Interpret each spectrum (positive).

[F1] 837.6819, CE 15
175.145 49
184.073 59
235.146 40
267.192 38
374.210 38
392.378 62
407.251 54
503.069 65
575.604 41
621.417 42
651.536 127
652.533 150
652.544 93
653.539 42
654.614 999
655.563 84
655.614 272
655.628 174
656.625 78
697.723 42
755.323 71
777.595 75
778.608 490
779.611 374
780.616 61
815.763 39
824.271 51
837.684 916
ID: C47H95N2NaO6P+; most likely C47H95N2O6P as [M+Na]+. No structure assigned. Observed at 9.9 min.
Fragment ions: 697.723 C44H93N2O3+; 778.608 C44H86NNaO6P+; 779.611 C43H85N2NaO6P+; 837.684 precursor

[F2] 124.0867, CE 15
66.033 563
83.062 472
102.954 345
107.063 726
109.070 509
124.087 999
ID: The ion is C6H10N3+. Observed at 10.0 min.

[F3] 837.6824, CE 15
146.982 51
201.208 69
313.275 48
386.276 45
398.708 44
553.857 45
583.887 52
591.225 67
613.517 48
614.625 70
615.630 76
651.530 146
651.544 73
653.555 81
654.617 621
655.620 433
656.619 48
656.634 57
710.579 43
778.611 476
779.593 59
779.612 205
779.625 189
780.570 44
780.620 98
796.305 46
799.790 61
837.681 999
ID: C47H95N2NaO6P+; most likely C47H95N2O6P as [M+Na]+. No structure assigned. Class: Sphingolipids. Observed at 10.0 min.
Fragment ions: 146.982 C2H5NaO4P+; 778.611 C44H86NNaO6P+; 779.625 C45H89NaO6P+; 780.620 C44H88NNaO6P+; 837.681 precursor

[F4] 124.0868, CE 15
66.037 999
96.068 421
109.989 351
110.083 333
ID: The ion is C6H10N3+. This scan alone may not settle the call. Some main peaks are unassigned, so the spectrum may be mixed. Observed at 10.1 min.

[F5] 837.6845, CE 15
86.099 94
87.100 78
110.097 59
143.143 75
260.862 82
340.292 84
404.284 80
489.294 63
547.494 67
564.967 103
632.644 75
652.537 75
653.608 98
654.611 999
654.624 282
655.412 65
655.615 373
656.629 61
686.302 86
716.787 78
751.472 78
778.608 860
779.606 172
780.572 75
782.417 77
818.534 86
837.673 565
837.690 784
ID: C47H95N2NaO6P+; most likely C47H95N2O6P as [M+Na]+. No structure assigned. Class: Sphingolipids. Observed at 10.2 min.
Fragment ions: 110.097 C7H12N+; 143.143 C9H19O+; 778.608 C44H86NNaO6P+; 779.606 C43H85N2NaO6P+; 837.673 precursor; 837.690 precursor

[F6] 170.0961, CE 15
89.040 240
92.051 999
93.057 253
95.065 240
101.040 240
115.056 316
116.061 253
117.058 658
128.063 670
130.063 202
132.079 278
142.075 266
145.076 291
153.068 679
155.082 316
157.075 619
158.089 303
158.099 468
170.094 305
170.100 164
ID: The ion is C12H12N+. Observed at 10.3 min.

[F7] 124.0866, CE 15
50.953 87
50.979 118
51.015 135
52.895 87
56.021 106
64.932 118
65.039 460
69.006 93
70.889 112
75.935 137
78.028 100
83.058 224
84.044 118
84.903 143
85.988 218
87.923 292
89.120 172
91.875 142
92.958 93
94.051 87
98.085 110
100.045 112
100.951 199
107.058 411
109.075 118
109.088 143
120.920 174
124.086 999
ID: The ion is C6H10N3+. This scan alone may not settle the call. Some main peaks are unassigned, so the spectrum may be mixed. Observed at 10.4 min.

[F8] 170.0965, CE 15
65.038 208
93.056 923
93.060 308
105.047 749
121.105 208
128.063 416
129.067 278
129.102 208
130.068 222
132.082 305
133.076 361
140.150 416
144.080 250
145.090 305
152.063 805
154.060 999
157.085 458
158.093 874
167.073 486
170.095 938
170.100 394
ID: The ion is C12H12N+. This scan alone may not settle the call. Some main peaks are unassigned, so the spectrum may be mixed. Observed at 10.4 min.

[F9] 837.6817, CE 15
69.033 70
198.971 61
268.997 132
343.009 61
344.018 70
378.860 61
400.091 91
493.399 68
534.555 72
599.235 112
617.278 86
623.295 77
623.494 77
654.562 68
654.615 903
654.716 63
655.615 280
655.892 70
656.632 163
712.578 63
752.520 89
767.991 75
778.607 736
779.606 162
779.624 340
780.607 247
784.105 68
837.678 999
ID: C47H95N2NaO6P+; most likely C47H95N2O6P as [M+Na]+. No structure assigned. Class: Sphingolipids. Observed at 10.5 min.
Fragment ions: 69.033 C4H5O+; 778.607 C44H86NNaO6P+; 779.606 C43H85N2NaO6P+; 779.624 C45H89NaO6P+; 837.678 precursor

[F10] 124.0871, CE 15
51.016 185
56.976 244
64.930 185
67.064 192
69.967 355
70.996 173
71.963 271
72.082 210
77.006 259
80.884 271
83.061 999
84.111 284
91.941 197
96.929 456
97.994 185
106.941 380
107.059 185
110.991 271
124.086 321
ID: Ion formula probably C6H10N3+. Some main peaks are unassigned, so the spectrum may be mixed. Observed at 10.5 min.

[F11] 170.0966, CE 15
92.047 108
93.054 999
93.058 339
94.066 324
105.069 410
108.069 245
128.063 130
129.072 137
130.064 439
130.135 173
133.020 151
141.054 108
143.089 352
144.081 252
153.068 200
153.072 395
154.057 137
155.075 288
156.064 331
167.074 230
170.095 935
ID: Unknown. Observed at 10.5 min.

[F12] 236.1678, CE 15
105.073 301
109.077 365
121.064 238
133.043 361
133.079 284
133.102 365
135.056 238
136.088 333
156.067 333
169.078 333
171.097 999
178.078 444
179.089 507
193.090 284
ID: Unassigned. Observed at 10.7 min.

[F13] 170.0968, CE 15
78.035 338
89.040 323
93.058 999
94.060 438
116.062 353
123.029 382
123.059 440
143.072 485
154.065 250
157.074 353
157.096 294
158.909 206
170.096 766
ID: The ion is C12H12N+. This scan alone may not settle the call. Observed at 10.8 min.

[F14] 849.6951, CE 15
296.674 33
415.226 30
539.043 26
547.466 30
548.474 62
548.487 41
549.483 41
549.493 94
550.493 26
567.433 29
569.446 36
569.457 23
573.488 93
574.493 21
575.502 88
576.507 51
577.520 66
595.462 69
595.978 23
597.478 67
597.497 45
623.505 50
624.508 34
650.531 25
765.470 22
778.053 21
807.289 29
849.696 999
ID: Ion formula probably C53H94NaO6+. Observed at 10.9 min.
Fragment ions: 547.466 C33H64NaO4+; 549.483 C33H66NaO4+; 549.493 C35H65O4+; 849.696 precursor

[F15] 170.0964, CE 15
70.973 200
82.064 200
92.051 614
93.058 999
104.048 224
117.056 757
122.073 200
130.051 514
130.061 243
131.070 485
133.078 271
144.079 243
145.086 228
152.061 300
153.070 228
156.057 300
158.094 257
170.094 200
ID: The ion is C12H12N+. Some main peaks are unassigned, so the spectrum may be mixed. Observed at 10.9 min.

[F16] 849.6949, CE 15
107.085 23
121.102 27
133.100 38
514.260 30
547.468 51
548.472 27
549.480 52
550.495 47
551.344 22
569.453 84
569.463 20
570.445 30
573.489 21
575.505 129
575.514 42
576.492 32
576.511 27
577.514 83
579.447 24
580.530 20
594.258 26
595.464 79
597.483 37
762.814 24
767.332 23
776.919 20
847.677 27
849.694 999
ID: Ion formula probably C53H94NaO6+. Observed at 11.0 min.
Fragment ions: 107.085 C8H11+; 121.102 C9H13+; 849.694 precursor

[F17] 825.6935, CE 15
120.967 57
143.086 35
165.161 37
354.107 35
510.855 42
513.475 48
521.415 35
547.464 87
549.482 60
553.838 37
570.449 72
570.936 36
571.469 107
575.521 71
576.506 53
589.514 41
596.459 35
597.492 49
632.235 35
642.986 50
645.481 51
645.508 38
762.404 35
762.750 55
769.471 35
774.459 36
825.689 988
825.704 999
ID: Ion formula probably C51H94NaO6+. The call may need more than this one scan. Observed at 11.1 min.

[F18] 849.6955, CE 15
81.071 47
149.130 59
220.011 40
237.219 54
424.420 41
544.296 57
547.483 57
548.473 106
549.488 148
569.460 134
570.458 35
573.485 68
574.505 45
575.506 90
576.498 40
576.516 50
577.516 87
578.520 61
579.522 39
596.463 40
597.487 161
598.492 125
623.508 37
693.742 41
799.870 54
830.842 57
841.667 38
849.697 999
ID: Ion formula probably C53H94NaO6+. Observed at 11.1 min.
Fragment ions: 81.071 C6H9+; 237.219 C14H30NaO+; 623.508 C41H67O4+; 849.697 precursor

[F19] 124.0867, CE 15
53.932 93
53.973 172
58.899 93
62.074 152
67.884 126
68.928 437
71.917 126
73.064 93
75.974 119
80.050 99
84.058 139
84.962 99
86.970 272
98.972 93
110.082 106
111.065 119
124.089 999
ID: No confident match or formula. Observed at 11.2 min.

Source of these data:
Acquired on: Waters SYNAPT G2-S
